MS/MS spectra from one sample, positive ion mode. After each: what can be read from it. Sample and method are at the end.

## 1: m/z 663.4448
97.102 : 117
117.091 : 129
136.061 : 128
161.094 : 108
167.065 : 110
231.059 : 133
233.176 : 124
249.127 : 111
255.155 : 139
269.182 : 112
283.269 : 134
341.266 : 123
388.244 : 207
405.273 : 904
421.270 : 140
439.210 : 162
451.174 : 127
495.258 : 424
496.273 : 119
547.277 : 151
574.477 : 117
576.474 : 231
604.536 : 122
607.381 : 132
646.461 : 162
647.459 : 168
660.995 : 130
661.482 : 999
Losses from the precursor: C4H8 to 607.381. Small ions: 97.102 C7H13+. RT = 13.2 min

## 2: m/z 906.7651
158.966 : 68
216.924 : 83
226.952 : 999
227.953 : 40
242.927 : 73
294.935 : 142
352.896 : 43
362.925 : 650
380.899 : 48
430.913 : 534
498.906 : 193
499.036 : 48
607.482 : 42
Probably not a sample metabolite as such: salt cluster ion, C12H11O22ClF3Na10K2+. (p = 0.65). RT = 20.3 min

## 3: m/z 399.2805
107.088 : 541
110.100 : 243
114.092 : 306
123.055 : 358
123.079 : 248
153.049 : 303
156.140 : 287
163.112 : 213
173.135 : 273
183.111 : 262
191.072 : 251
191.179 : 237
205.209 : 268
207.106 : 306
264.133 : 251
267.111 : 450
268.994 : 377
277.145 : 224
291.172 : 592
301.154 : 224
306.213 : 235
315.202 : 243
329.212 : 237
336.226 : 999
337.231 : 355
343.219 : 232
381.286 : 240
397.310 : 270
Losses from the precursor: C4H8 to 343.219. RT = 12.1 min

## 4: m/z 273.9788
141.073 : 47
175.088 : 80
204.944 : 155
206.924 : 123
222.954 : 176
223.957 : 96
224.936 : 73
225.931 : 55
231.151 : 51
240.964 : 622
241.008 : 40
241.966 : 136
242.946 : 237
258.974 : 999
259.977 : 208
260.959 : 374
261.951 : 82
Reads as inorganic or metal-containing ion. (p = 0.80). RT = 7.9 min

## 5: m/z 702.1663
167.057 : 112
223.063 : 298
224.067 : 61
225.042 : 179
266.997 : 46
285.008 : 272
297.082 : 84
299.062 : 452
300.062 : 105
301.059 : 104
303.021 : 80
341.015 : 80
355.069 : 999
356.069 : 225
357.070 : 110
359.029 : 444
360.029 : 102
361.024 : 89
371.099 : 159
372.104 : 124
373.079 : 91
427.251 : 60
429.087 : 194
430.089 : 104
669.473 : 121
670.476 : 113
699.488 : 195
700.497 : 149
Reads as siloxane background ion. (p = 0.95). RT = 12.9 min

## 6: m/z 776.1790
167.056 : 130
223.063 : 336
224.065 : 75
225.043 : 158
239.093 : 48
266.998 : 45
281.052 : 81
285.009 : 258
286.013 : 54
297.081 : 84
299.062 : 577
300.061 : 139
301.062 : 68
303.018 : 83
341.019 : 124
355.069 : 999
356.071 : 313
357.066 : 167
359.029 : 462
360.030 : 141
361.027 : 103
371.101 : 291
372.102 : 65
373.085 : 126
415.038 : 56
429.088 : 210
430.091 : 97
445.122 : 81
Reads as siloxane background ion. (p = 0.95). RT = 13.4 min

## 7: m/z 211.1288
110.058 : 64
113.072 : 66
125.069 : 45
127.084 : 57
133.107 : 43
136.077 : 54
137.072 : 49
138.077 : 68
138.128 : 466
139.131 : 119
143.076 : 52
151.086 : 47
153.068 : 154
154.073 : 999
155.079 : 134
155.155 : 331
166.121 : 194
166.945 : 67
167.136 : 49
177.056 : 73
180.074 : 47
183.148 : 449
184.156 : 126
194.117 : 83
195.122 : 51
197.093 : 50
Unassigned. RT = 8.6 min

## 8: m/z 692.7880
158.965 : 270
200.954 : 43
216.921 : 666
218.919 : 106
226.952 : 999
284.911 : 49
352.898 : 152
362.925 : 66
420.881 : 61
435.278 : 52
Reads as inorganic or metal-containing ion. (p = 0.80). RT = 20.3 min

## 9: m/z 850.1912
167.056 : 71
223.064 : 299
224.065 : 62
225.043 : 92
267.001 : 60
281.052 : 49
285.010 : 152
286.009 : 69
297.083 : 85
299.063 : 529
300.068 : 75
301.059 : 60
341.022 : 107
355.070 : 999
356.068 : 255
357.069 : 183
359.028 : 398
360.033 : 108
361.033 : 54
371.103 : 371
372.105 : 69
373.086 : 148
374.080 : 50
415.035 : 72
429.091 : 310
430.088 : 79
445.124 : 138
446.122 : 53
Reads as siloxane background ion. (p = 0.95). RT = 14.0 min

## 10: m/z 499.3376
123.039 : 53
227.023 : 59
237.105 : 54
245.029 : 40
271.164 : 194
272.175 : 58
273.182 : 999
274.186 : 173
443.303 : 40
Tentative formulas, best first: C26H47N2O7+ (score 0.12, explains 93%). RT = 13.9 min

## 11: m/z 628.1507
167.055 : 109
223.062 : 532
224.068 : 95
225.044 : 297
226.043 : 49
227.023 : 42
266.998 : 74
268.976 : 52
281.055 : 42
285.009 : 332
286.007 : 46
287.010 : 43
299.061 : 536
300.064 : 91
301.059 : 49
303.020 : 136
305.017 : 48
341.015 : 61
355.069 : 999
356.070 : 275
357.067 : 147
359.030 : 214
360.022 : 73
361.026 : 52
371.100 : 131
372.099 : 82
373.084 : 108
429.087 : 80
Reads as siloxane background ion. (p = 0.95). RT = 12.4 min

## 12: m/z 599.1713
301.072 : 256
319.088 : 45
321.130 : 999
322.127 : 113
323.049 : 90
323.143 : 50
Unassigned. RT = 8.9 min

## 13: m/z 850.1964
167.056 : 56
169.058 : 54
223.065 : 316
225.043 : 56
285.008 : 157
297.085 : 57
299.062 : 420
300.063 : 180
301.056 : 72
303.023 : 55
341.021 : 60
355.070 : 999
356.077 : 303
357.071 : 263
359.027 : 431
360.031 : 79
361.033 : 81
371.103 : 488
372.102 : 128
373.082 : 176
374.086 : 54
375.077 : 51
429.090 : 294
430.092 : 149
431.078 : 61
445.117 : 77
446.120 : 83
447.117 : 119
Reads as siloxane background ion. (p = 0.95). RT = 13.4 min

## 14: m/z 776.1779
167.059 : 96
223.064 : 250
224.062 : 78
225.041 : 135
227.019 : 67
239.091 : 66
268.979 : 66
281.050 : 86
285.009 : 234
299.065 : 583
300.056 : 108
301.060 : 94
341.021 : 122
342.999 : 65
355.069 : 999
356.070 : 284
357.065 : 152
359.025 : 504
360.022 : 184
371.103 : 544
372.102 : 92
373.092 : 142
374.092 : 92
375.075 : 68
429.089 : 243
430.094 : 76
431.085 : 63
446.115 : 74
Reads as siloxane background ion. (p = 0.95). RT = 12.7 min

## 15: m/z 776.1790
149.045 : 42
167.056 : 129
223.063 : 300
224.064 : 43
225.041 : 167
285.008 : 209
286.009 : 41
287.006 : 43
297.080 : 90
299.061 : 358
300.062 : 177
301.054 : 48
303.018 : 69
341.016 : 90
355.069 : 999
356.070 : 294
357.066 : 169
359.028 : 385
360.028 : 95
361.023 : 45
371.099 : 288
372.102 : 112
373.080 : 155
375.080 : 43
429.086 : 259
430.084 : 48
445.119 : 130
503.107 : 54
Reads as siloxane background ion. (p = 0.95). RT = 13.4 min

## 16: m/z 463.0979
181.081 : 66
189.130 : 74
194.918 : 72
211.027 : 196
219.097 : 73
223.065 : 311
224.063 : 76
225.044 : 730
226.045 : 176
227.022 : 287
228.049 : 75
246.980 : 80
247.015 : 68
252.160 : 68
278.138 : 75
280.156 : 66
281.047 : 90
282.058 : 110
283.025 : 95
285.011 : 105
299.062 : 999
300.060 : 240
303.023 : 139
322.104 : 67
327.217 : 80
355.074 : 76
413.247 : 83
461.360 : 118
Reads as siloxane background ion. (p = 0.95). RT = 11.7 min

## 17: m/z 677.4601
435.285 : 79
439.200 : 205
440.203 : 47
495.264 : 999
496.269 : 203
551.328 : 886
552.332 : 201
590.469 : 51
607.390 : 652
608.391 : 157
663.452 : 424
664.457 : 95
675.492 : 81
Tentative formulas, best first: C39H65O9+ (score 0.22, explains 83%). RT = 13.4 min

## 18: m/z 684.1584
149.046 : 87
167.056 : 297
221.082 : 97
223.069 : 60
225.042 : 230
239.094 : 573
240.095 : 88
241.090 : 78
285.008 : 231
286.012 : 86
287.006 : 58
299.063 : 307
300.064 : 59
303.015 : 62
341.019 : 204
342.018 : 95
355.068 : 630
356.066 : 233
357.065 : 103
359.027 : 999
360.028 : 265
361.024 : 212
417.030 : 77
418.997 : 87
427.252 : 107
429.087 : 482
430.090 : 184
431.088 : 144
Reads as siloxane background ion. (p = 0.95). RT = 13.7 min

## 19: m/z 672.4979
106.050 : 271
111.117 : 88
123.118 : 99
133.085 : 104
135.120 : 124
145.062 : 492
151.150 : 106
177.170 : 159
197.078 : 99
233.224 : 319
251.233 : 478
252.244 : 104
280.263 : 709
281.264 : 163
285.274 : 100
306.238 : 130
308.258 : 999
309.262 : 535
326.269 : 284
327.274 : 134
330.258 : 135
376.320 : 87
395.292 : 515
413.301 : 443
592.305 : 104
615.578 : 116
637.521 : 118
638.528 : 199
Small ions: 123.118 C9H15+, 111.117 C8H15+, 106.050 C3H8NO3+. RT = 12.5 min

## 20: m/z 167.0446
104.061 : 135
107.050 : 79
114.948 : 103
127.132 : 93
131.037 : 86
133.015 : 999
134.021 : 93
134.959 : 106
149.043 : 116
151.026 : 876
Tentative formulas, best first: C7H7N2O3+ (score 0.78, explains 50%). Top candidate: [M+H]+ of C7H6N2O3. RT = 8.8 min

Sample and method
Organism listed for the study: Colostethus panamansis
Acquired on: maXis
Extract: ethyl acetate
Setting: dorsal skin
Medium: R2A broth
Title: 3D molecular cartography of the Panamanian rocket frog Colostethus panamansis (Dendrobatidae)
